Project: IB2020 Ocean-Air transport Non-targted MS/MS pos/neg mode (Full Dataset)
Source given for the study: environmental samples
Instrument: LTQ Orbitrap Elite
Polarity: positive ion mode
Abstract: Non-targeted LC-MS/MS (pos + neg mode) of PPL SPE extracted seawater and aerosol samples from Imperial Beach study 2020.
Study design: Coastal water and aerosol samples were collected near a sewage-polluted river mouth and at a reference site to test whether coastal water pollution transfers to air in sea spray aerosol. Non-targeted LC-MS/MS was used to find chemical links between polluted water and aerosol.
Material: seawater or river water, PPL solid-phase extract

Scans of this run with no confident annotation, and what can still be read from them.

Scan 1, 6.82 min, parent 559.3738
515.2209[8], 523.3506[8]
528.3140[10], 541.3613[236] <C32H49N2O5+ loss of H2O>
542.3646[54], 559.3721[999] <C32H51N2O6+ precursor>
Annotation?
Best ion formula, uncertain: C32H51N2O6+.
Structure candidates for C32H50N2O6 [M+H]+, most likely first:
CC1CC(C)CC(C)C(O)C(C#N)=CC=CCC(C2CCCC2C(=O)N2CCOCC2)OC(=O)CC(O)C(C)C1 12%
CC1(C)CC(C(CC(=O)O)NC(=O)CON=C2C=C3CCC4C(CCC5(C)C4CCC5(C)O)C3(C)CC2)CCO1 4%
other 84%

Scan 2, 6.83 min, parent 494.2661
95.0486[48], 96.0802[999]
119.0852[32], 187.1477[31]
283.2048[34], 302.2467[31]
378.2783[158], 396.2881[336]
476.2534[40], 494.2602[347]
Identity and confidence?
Losses from the precursor: H3PO4 to 396.2881. By mass alone: 96.0802 C6H10N+.

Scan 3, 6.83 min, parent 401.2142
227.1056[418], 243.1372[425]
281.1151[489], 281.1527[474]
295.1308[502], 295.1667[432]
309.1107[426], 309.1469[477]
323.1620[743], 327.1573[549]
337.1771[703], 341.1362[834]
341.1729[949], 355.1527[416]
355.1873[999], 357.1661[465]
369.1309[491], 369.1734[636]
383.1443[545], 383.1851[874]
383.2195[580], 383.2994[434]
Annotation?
Reads as metal adduct ion.

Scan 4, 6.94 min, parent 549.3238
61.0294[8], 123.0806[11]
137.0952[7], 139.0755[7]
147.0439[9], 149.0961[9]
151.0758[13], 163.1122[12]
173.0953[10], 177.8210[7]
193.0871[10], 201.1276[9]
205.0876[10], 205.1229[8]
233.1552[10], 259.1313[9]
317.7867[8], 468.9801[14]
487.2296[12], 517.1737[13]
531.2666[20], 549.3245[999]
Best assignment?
Composition C25H50NaO11+; not identified further. Another ion of the same compound would help confirm this.

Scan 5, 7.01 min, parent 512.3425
89.0595[33], 95.0489[32]
128.0710[33], 130.0863[34]
133.0855[66] <C6H13O3+>, 167.0705[49] <C9H11O3+>
184.0734[109], 215.1271[61] <C11H19O4+>
229.1425[999] <C12H21O4+>, 249.1088[31]
259.1526[50] <C13H23O5+>, 303.1787[34]
333.1732[31], 369.9944[35]
468.2455[32], 494.3115[35]
Identity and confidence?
Best ion formula, uncertain: C24H50NO10+. Another ion of the same compound would help confirm this.

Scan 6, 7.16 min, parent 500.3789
57.0337[46] <C3H5O+>, 59.0494[586] <C3H7O+>
99.0799[54] <C6H11O+>, 101.0958[57] <C6H13O+>
115.0749[118] <C6H11O2+>, 117.0547[36]
117.0905[999] <C6H13O2+>, 135.1020[40]
157.1224[40] <C9H17O2+>, 175.1323[357] <C9H19O3+>
233.1736[96] <C12H25O4+>
What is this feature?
[M+NH4]+ of C24H50O9, probably PPG (8), CC(O)COC(C)COC(C)COC(C)COC(C)COC(C)COC(C)COC(C)CO. Likely class: Organooxygen compounds.
Structure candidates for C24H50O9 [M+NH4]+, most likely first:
PPG (8), CC(O)COC(C)COC(C)COC(C)COC(C)COC(C)COC(C)COC(C)CO 71%
CC(O)COC(C)COC(C)COC(C)COCC(C)OCC(C)OCC(C)OCC(C)O 6%
other 23%

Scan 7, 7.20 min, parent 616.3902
89.0591[109] <C4H9O2+>, 125.0953[41] <C8H13O+>
133.0850[96] <C6H13O3+>, 203.1026[72]
215.1266[39], 216.1309[36]
229.1425[999] <C12H21O4+>, 230.1458[757]
259.1542[34]
Best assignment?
Likely formula C28H54O13 ([M+NH4]+, ion C28H58NO13+). This scan alone may not settle the call.
Structure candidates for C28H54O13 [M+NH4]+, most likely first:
O=C(CCCCCCCCC(=O)OCCOCCOCCOCCOCCO)OCCOCCOCCOCCO (in silico) 8%
O=C(O)CCCCCCCCC(=O)OCCOCCOCCOCCOCCOCCOCCOCCOCCO (in silico) 7%
other 85%

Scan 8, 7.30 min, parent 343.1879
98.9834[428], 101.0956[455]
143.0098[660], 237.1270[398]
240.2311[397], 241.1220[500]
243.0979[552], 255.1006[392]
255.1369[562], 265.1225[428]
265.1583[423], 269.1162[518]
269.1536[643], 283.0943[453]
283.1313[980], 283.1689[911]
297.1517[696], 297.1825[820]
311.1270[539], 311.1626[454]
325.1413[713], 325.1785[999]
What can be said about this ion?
Probably not a sample metabolite as such: calcium adduct ion, CaC13H32N2O4Na+.

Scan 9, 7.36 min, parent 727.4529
51.0151[7], 95.0035[8]
161.9520[7], 196.1624[7]
205.7670[6], 271.1800[11] <C17H23N2O+>
311.1641[9] <C20H23O3+>, 495.9213[7]
531.4883[7], 533.8447[6]
604.0168[7], 625.4485[8]
655.3066[7], 691.4200[24]
709.4380[189] <C41H61N2O8+ loss of H2O>, 710.4407[62]
727.4496[999] <C41H63N2O9+ precursor>
Annotation?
Likely formula C41H62N2O9 ([M+H]+, ion C41H63N2O9+). This scan alone may not settle the call.

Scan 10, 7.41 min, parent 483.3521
57.0337[52] <C3H5O+>, 59.0493[420] <C3H7O+>
69.0694[95] <C5H9+>, 81.0693[185] <C6H9+>
83.0849[83] <C6H11+>, 85.0642[273] <C5H9O+>
87.0433[61] <C4H7O2+>, 97.0641[84] <C6H9O+>
99.0798[999] <C6H11O+>, 113.0590[67] <C6H9O2+>
115.0746[225] <C6H11O2+>, 117.0903[514] <C6H13O2+>
127.1112[74] <C8H15O+>, 141.1269[53] <C9H17O+>
143.1060[196] <C8H15O2+>, 155.1059[179] <C9H15O2+>
157.1216[460] <C9H17O2+>, 175.1320[139] <C9H19O3+>
215.1628[118] <C12H23O3+>, 223.1331[49]
234.1115[94], 290.1386[46]
Identity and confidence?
[M+H]+ of C24H50O9; probably PPG (8), CC(O)COC(C)COC(C)COC(C)COC(C)COC(C)COC(C)COC(C)CO or a near isomer.
Structure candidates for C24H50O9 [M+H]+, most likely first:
PPG (8), CC(O)COC(C)COC(C)COC(C)COC(C)COC(C)COC(C)COC(C)CO 18%
other 82%

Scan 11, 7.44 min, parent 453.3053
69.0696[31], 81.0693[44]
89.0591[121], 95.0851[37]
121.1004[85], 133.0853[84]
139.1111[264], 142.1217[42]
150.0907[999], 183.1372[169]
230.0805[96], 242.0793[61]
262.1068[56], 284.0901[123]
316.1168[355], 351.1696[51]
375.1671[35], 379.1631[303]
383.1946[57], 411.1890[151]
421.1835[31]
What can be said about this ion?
Composition C22H45O9+; not identified further. This scan alone may not settle the call. Some main peaks are unassigned, so the spectrum may be mixed.

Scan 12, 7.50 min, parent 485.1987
103.0383[98] <C4H7O3+>, 121.1012[110] <C9H13+>
133.1009[136] <C10H13+>, 135.0795[115] <C9H11O+>
139.1116[185] <C9H15O+>, 140.1151[111]
159.0795[131] <C11H11O+>, 165.0907[100] <C10H13O2+>
167.0696[112] <C9H11O3+>, 195.0624[201] <C8H12NaO4+>
199.0760[98], 209.0791[283] <C11H13O4+>
213.0727[268] <C8H14NaO5+>, 227.1053[100] <C15H15O2+>
281.0994[101] <C12H18NaO6+>, 295.1138[999] <C13H20NaO6+>
299.1092[758] <C12H20NaO7+>, 381.1499[684] <C17H26NaO8+>
385.1449[272] <C16H26NaO9+>, 441.2228[138]
467.1966[116], 467.2417[141]
What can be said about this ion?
Best ion formula, uncertain: C21H34NaO11+.

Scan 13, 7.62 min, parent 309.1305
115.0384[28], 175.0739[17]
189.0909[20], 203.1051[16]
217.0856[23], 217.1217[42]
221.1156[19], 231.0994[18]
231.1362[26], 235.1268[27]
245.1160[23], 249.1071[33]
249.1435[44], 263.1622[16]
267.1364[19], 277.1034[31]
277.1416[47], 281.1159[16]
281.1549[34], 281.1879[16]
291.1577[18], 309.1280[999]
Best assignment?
Composition C14H22NaO6+; not identified further. Another ion of the same compound would help confirm this.

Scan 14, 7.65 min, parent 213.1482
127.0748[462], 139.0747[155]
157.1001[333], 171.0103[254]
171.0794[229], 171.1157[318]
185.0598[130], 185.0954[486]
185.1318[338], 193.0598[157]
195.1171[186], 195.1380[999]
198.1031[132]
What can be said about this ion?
Likely formula C12H20O3 ([M+H]+, ion C12H21O3+).

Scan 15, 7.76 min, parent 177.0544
149.0228[999] <C8H5O3+ loss of C2H4>
What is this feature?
Tentatively Monoethyl phthalate, CCOC(=O)c1ccccc1C(=O)O (C10H10O4, [M+H-H2O]+).
Structure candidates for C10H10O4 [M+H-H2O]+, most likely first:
Monoethyl phthalate, CCOC(=O)c1ccccc1C(=O)O 63%
other 37%

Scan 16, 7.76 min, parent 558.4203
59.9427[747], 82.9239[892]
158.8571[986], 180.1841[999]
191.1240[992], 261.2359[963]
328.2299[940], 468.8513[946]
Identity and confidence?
Best ion formula, uncertain: C27H60NO10+. This scan alone may not settle the call.

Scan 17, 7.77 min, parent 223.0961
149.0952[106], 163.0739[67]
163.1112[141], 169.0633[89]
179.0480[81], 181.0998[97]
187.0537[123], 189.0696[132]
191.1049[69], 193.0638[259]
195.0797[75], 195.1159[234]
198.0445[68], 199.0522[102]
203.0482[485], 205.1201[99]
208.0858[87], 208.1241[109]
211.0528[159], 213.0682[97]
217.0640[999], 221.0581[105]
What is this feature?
Composition C12H15O4+; not identified further. This scan alone may not settle the call.

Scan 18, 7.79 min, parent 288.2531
70.0646[44] <C4H8N+>, 88.0751[999] <C4H10NO+>
106.0856[274] <C4H12NO2+>, 227.1996[923] <C14H27O2+ loss of C2H7NO>
288.2522[551] <C16H34NO3+ precursor>
Annotation?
Tentatively Lauryl diethanolamide, CCCCCCCCCCCC(=O)N(CCO)CCO or a related isomer (C16H33NO3, [M+H]+).
Structure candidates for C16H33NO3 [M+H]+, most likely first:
Lauryl diethanolamide, CCCCCCCCCCCC(=O)N(CCO)CCO 61%
2-(2-hydroxyethylamino)ethyl dodecanoate, CCCCCCCCCCCC(=O)OCCNCCO 6%
other 33%

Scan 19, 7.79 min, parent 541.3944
55.9340[101], 57.0335[100] <C3H5O+>
59.0487[999] <C3H7O+>, 81.0549[109]
81.0699[196] <C6H9+>, 85.9683[100]
99.0797[621] <C6H11O+>, 115.0748[232] <C6H11O2+>
117.0903[972] <C6H13O2+>, 155.1069[213] <C9H15O2+>
157.1220[335] <C9H17O2+>, 175.1318[295] <C9H19O3+>
225.1281[111], 327.1574[117]
343.9049[109], 345.7186[109]
387.0025[132], 497.2444[224]
509.2167[235]
Best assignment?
[M+H]+ of C27H56O10, probably PPG (9), CC(O)COC(C)COC(C)COC(C)COC(C)COC(C)COC(C)COC(C)COC(C)CO. Likely class: Organooxygen compounds.
Structure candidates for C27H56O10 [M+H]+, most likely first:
PPG (9), CC(O)COC(C)COC(C)COC(C)COC(C)COC(C)COC(C)COC(C)COC(C)CO 85%
other 15%

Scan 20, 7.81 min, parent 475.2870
109.0643[6] <C7H9O+>, 109.1004[5] <C8H13+>
121.1006[5] <C9H13+>, 123.0799[5] <C8H11O+>
133.1005[6] <C10H13+>, 151.0744[7] <C9H11O2+>
153.0544[5] <C8H9O3+>, 165.0905[6] <C10H13O2+>
175.1105[6] <C12H15O+>, 351.1554[5]
443.1640[7], 457.2195[6]
475.2867[999] <C22H44NaO9+ precursor>
Identity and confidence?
Best ion formula, uncertain: C22H44NaO9+. Another ion of the same compound would help confirm this.

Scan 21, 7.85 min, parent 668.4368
51.0735[28], 51.9384[27]
74.0959[34] <C4H12N+>, 89.0661[31]
109.1003[33] <C8H13+>, 129.9841[32]
132.0363[35], 135.0257[31]
145.1006[38] <C11H13+>, 181.1000[33] <C14H13+>
184.0726[62] <C9H12O4+•>, 214.0830[58]
220.8060[34], 290.1392[36]
475.3506[32], 500.3680[70]
512.7590[37], 518.3797[219]
536.3928[599] <C31H54NO6+>, 650.4182[70]
668.4370[999] <C36H62NO10+ precursor>
What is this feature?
Best ion formula, uncertain: C36H62NO10+. The call may need more than this one scan.

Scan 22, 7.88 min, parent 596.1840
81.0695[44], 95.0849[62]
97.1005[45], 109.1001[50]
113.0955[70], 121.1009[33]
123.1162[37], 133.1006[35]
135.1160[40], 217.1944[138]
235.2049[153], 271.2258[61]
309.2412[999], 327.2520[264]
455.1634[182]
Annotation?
Losses from the precursor: C2H8NO4P to 455.1634. By mass alone: 113.0955 C7H13O+, 95.0849 C7H11+.
